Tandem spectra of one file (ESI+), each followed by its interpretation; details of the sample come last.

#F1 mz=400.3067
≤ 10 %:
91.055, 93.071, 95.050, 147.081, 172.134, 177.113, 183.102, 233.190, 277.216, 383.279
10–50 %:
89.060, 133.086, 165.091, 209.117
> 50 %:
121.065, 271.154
[M+NH4]+ of C22H38O5, probably Triton X-45(n=4), CC(C)(C)CC(C)(C)c1ccc(OCCOCCOCCOCCO)cc1. (p = 0.78). Elutes at 6.3 min.
Possible structures for C22H38O5 [M+NH4]+ (probability): Triton X-45(n=4), CC(C)(C)CC(C)(C)c1ccc(OCCOCCOCCOCCO)cc1 78% | none of these 22%
Peak formulas, by exact mass: 93.071 C7H9+ | 121.065 C8H9O+ | 147.081 C10H11O+ | 165.091 C10H13O2+ | 209.117 C12H17O3+ | 271.154 C14H23O5+

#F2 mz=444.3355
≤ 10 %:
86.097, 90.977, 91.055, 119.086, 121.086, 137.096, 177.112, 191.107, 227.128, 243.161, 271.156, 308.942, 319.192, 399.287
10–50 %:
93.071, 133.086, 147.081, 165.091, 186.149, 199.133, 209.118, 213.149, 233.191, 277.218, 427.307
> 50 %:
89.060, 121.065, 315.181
Fragments with one fitting formula: 137.096 C9H13O+, 133.086 C6H13O3+, 121.065 C8H9O+, 119.086 C9H11+, 93.071 C7H9+, 91.055 C7H7+, 89.060 C4H9O2+. Commonly read as 133.086 (polyethylene glycol unit), 89.060 (polyethylene glycol unit), though other structures fit. Elutes at 6.3 min.

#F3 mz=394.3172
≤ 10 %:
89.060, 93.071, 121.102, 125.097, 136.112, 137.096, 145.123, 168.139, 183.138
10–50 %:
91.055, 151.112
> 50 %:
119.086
Candidate ion formulas, none certain: C20H44NO6+ (100% of fragment height). Top candidate: [M+NH4]+ of C20H40O6. Under C20H44NO6+: peaks explained: 168.139 C10H18NO+, 151.112 C10H15O+, 125.097 C8H13O+, 119.086 C9H11+, 93.071 C7H9+, 91.055 C7H7+, 89.060 C4H9O2+. Elutes at 6.4 min.

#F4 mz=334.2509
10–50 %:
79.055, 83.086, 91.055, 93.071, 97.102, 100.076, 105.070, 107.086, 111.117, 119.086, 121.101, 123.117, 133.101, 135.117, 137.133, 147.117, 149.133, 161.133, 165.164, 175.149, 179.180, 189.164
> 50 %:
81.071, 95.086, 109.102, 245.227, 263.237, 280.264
Fragments with one fitting formula: 165.164 C12H21+, 161.133 C12H17+, 149.133 C11H17+, 147.117 C11H15+, 137.133 C10H17+, 133.101 C10H13+, 123.117 C9H15+, 121.101 C9H13+, 119.086 C9H11+, 111.117 C8H15+, 109.102 C8H13+, 107.086 C8H11+, 105.070 C8H9+, 100.076 C5H10NO+, 97.102 C7H13+, 95.086 C7H11+, 93.071 C7H9+, 91.055 C7H7+, 83.086 C6H11+, 81.071 C6H9+, 79.055 C6H7+. Elutes at 6.4 min.

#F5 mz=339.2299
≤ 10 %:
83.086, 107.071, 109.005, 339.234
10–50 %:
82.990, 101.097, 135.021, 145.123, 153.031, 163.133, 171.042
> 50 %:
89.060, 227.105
Tentative composition C16H36O5P+. (p = 0.88). Elutes at 6.4 min.
Peak formulas, by exact mass: 82.990 H4O3P+ | 83.086 C6H11+ | 89.060 C4H9O2+ | 101.097 C6H13O+ | 109.005 C2H6O3P+ | 135.021 C4H8O3P+ | 145.123 C8H17O2+ | 153.031 C4H10O4P+ | 171.042 C4H12O5P+ | 227.105 C8H20O5P+ | 339.234 C16H36O5P+ precursor

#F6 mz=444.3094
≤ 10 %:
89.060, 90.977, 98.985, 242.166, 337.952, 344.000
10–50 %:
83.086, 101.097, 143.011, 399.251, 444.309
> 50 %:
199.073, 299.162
C20H47NO7P+; most likely C20H43O7P as [M+NH4]+. No structure assigned. (p = 0.84). Elutes at 6.4 min.
Possible structures for C20H43O7P [M+NH4]+ (probability): CCCCCCOCCOP(=O)(OCCOCCCC)OCCOCCCC (in silico) 10% | none of these 90%
Peak formulas, by exact mass: 83.086 C6H11+ | 89.060 C4H9O2+ | 98.985 H4O4P+ | 101.097 C6H13O+ | 143.011 C2H8O5P+ | 199.073 C6H16O5P+ | 299.162 C12H28O6P+ | 399.251 C18H40O7P+ | 444.309 C20H47NO7P+ precursor

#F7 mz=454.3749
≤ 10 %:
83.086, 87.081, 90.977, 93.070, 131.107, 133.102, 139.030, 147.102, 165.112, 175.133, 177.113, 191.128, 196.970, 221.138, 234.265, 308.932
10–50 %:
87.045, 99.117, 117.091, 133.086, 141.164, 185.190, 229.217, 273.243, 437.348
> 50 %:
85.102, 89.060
[M+NH4]+ of C23H48O7; a weak lead is CCCCCCCCCCCOCCOCCOCCOCCOCCOCCO or something close to it. (p = 0.51). Elutes at 6.4 min.
Peak formulas, by exact mass: 83.086 C6H11+ | 85.102 C6H13+ | 87.045 C4H7O2+ | 87.081 C5H11O+ | 89.060 C4H9O2+ | 99.117 C7H15+ | 117.091 C6H13O2+ | 133.086 C6H13O3+ | 133.102 C10H13+ | 141.164 C10H21+ | 175.133 C9H19O3+ | 185.190 C12H25O+ | 191.128 C9H19O4+ | 229.217 C14H29O2+ | 437.348 C23H49O7+

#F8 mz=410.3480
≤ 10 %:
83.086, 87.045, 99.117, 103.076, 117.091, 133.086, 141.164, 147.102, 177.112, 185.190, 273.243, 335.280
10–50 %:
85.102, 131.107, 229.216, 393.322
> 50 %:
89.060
[M+NH4]+ of C21H44O6; a weak lead is 2-[2-[2-[2-(2-undecoxyethoxy)ethoxy]ethoxy]ethoxy]ethanol, CCCCCCCCCCCOCCOCCOCCOCCOCCO or something close to it. (p = 0.51). Elutes at 6.5 min.
Peak formulas, by exact mass: 83.086 C6H11+ | 85.102 C6H13+ | 87.045 C4H7O2+ | 131.107 C7H15O2+ | 147.102 C7H15O3+ | 393.322 C21H45O6+

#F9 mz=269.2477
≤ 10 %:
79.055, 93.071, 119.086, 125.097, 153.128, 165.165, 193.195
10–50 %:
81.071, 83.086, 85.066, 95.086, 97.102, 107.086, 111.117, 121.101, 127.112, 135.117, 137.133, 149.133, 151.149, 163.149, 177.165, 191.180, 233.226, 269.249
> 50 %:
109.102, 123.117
C17H33O2+; most likely C17H32O2 as [M+H]+. No structure assigned. (p = 0.83). Elutes at 6.6 min.
Peak formulas, by exact mass: 79.055 C6H7+ | 81.071 C6H9+ | 83.086 C6H11+ | 85.066 C5H9O+ | 93.071 C7H9+ | 95.086 C7H11+ | 97.102 C7H13+ | 107.086 C8H11+ | 109.102 C8H13+ | 111.117 C8H15+ | 119.086 C9H11+ | 121.101 C9H13+ | 123.117 C9H15+ | 125.097 C8H13O+ | 127.112 C8H15O+ | 135.117 C10H15+ | 137.133 C10H17+ | 151.149 C11H19+ | 153.128 C10H17O+ | 165.165 C12H21+ | 191.180 C14H23+ | 193.195 C14H25+ | 269.249 C17H33O2+ precursor

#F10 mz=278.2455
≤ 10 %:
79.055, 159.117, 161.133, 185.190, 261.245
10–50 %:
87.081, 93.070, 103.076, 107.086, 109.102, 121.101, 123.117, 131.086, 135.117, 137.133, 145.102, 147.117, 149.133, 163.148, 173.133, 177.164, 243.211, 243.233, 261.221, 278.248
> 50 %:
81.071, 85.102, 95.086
Tentative composition C18H32NO+. (p = 0.77). Elutes at 6.7 min.
Peak formulas, by exact mass: 79.055 C6H7+ | 81.071 C6H9+ | 85.102 C6H13+ | 87.081 C5H11O+ | 93.070 C7H9+ | 95.086 C7H11+ | 107.086 C8H11+ | 109.102 C8H13+ | 121.101 C9H13+ | 123.117 C9H15+ | 131.086 C10H11+ | 135.117 C10H15+ | 137.133 C10H17+ | 145.102 C11H13+ | 147.117 C11H15+ | 149.133 C11H17+ | 161.133 C12H17+ | 163.148 C12H19+ | 177.164 C13H21+ | 185.190 C12H25O+ | 243.211 C18H27+ | 278.248 C18H32NO+ precursor

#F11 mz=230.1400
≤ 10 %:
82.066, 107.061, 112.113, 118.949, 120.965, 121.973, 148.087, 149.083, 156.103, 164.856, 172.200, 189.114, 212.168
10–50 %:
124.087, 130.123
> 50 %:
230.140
Tentative composition C12H16N5+. This spectrum alone may not be enough to confirm it. (p = 0.83). Elutes at 6.7 min.
Peak formulas, by exact mass: 82.066 C5H8N+ | 107.061 C6H7N2+ | 124.087 C6H10N3+ | 148.087 C8H10N3+ | 149.083 C7H9N4+ | 189.114 C10H13N4+ | 230.140 C12H16N5+ precursor

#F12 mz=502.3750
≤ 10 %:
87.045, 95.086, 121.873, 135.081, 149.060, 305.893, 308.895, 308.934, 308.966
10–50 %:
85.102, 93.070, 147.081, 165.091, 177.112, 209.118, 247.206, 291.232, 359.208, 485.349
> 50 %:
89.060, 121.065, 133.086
[M+NH4]+ of C27H48O7; a weak lead is CCCCCCCCCc1ccc(OCCOCCOCCOCCOCCOCCO)cc1 or something close to it. (p = 0.51). Elutes at 6.9 min.
Possible structures for C27H48O7 [M+NH4]+ (probability): CCCCCCC(C)(C)c1ccc(OCCOCCOCCOCCOCCOCCO)cc1 21% | CCCCCCCCCc1ccc(OCCOCCOCCOCCOCCOCCO)cc1 14% | none of these 65%
Peak formulas, by exact mass: 85.102 C6H13+ | 87.045 C4H7O2+ | 93.070 C7H9+ | 95.086 C7H11+ | 121.065 C8H9O+ | 135.081 C9H11O+ | 147.081 C10H11O+ | 149.060 C9H9O2+ | 165.091 C10H13O2+ | 209.118 C12H17O3+ | 359.208 C18H31O7+ | 485.349 C27H49O7+

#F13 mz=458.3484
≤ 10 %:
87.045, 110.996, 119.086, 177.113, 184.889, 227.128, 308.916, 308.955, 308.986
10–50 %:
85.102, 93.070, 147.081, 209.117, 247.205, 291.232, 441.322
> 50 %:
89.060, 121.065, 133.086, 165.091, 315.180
[M+NH4]+ of C25H44O6; a weak lead is CCCCCCCCCc1ccc(OCCOCCOCCOCCOCCO)cc1 or something close to it. (p = 0.51). Elutes at 6.9 min.
Possible structures for C25H44O6 [M+NH4]+ (probability): CCCCCCC(C)(C)c1ccc(OCCOCCOCCOCCOCCO)cc1 28% | CCCCCCCCCc1ccc(OCCOCCOCCOCCOCCO)cc1 14% | none of these 58%
Peak formulas, by exact mass: 85.102 C6H13+ | 87.045 C4H7O2+ | 93.070 C7H9+ | 119.086 C9H11+ | 121.065 C8H9O+ | 147.081 C10H11O+ | 165.091 C10H13O2+ | 209.117 C12H17O3+ | 227.128 C12H19O4+ | 315.180 C16H27O6+ | 441.322 C25H45O6+

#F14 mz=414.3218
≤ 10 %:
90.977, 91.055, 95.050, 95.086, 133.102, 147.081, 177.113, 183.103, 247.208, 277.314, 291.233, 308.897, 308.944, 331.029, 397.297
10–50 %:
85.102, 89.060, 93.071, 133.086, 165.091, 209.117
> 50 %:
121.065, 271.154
C23H44NO5+; most likely C23H40O5 as [M+NH4]+. No structure assigned. (p = 1.00). Elutes at 6.9 min.
Possible structures for C23H40O5 [M+NH4]+ (probability): CCCCCCC(C)(C)c1ccc(OCCOCCOCCOCCO)cc1 30% | none of these 70%
Peak formulas, by exact mass: 85.102 C6H13+ | 91.055 C7H7+ | 93.071 C7H9+ | 121.065 C8H9O+ | 147.081 C10H11O+ | 165.091 C10H13O2+ | 209.117 C12H17O3+ | 271.154 C14H23O5+ | 397.297 C23H41O5+

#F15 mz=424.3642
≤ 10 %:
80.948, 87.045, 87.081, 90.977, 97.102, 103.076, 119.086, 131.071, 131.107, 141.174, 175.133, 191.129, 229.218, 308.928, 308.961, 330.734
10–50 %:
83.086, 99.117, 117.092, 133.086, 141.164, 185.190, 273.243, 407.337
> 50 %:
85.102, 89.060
Likely Laureth-5, CCCCCCCCCCCCOCCOCCOCCOCCOCCO or a close isomer (C22H46O6, [M+NH4]+). Likely class: Organooxygen compounds. (p = 0.71). Elutes at 7.0 min.
Peak formulas, by exact mass: 83.086 C6H11+ | 85.102 C6H13+ | 87.045 C4H7O2+ | 87.081 C5H11O+ | 97.102 C7H13+ | 99.117 C7H15+ | 117.092 C6H13O2+ | 131.071 C6H11O3+ | 131.107 C7H15O2+ | 141.164 C10H21+ | 185.190 C12H25O+ | 407.337 C22H47O6+

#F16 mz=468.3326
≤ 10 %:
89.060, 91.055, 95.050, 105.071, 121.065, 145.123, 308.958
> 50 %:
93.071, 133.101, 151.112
Tentative composition C26H46NO6+. (p = 0.51). Elutes at 7.1 min.
Peak formulas, by exact mass: 91.055 C7H7+ | 93.071 C7H9+ | 105.071 C8H9+ | 133.101 C10H13+ | 151.112 C10H15O+

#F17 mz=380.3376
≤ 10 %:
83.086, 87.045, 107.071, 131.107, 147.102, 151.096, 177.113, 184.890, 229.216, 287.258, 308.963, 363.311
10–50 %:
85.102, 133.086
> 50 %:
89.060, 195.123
Likely 3,6,9,12-Tetraoxatetracosan-1-ol, CCCCCCCCCCCCOCCOCCOCCOCCO or a close isomer (C20H42O5, [M+NH4]+). (p = 0.90). Elutes at 7.1 min.
Possible structures for C20H42O5 [M+NH4]+ (probability): 3,6,9,12-Tetraoxatetracosan-1-ol, CCCCCCCCCCCCOCCOCCOCCOCCO 29% | CCCCCCCCCCOCCOCCOCC(C)OCC(C)O (in silico) 7% | none of these 64%
Peak formulas, by exact mass: 85.102 C6H13+ | 87.045 C4H7O2+ | 107.071 C4H11O3+ | 131.107 C7H15O2+ | 195.123 C8H19O5+ | 363.311 C20H43O5+

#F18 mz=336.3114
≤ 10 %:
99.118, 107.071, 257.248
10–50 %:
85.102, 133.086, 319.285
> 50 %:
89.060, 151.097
Likely Triethylene Glycol Monododecyl Ether, CCCCCCCCCCCCOCCOCCOCCO or a close isomer (C18H38O4, [M+NH4]+). (p = 0.72). Elutes at 7.3 min.
Possible structures for C18H38O4 [M+NH4]+ (probability): Triethylene Glycol Monododecyl Ether, CCCCCCCCCCCCOCCOCCOCCO 72% | 2-[2-[2-(10-methylundecoxy)ethoxy]ethoxy]ethanol, CC(C)CCCCCCCCCOCCOCCOCCO 6% | 2-[2-[2-(3-methylundecoxy)ethoxy]ethoxy]ethanol, CCCCCCCCC(C)CCOCCOCCOCCO 5% | 2-[2-[2-(9-methylundecoxy)ethoxy]ethoxy]ethanol, CCC(C)CCCCCCCCOCCOCCOCCO 4% | 2-[2-[2-(5-methylundecoxy)ethoxy]ethoxy]ethanol, CCCCCCC(C)CCCCOCCOCCOCCO 3% | none of these 10%
Peak formulas, by exact mass: 85.102 C6H13+ | 107.071 C4H11O3+ | 151.097 C6H15O4+ | 319.285 C18H39O4+

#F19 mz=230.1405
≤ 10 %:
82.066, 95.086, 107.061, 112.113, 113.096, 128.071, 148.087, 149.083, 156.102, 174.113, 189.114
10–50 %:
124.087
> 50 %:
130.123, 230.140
Tentative composition C12H16N5+. This spectrum alone may not be enough to confirm it. Elutes at 7.6 min.

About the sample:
Acquired on: Q Exactive
Run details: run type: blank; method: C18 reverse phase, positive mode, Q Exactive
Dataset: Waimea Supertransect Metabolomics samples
